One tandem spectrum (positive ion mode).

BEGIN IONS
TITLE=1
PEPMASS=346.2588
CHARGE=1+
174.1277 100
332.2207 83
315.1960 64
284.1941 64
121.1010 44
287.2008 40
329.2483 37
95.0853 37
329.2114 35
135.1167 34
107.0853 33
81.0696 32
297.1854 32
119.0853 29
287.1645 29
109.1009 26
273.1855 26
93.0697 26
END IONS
Ion formula probably C18H36NO5+. Estimated probability 0.53. Elutes at 619 s.
Peak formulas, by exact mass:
m/z 81.0696 C6H9+
m/z 93.0697 C7H9+
m/z 95.0853 C7H11+
m/z 107.0853 C8H11+
m/z 109.1009 C8H13+
m/z 119.0853 C9H11+
m/z 121.1010 C9H13+
m/z 135.1167 C10H15+
m/z 174.1277 C12H16N+

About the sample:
MS platform: Orbitrap Fusion Lumos
This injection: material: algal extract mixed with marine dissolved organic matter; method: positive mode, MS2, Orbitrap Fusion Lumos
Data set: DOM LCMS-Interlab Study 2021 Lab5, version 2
